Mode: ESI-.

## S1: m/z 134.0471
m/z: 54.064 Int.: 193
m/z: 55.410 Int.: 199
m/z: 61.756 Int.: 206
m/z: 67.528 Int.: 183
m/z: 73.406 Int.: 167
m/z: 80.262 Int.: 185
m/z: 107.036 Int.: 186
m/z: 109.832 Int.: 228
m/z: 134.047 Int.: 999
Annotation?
Composition C5H4N5-; not identified further. Some main peaks are unassigned, so the spectrum may be mixed. RT 9.0 min. Collision energy 35.

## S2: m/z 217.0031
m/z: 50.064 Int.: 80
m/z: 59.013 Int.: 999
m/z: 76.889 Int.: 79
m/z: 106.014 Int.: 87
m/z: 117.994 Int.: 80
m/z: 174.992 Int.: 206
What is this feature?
Losses from the precursor: C2H2O to 174.992. Tentative formulas, best first: C4H11O6P2- 0.08. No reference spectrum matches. RT 9.0 min. Collision energy 35.

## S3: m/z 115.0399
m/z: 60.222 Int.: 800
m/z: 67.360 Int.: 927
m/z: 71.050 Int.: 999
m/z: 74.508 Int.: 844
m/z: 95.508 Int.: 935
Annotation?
Composition C5H7O3-; not identified further. This scan alone may not settle the call. Some main peaks are unassigned, so the spectrum may be mixed. The spectrum may be mixed. RT 9.0 min. Collision energy 35.

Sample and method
Organism: Vibrio cholerae
Mass spectrometer: Thermo Fusion Orbitrap
Strain: N16961 background
Material: bacterial cells
Method: hilic neg
Sample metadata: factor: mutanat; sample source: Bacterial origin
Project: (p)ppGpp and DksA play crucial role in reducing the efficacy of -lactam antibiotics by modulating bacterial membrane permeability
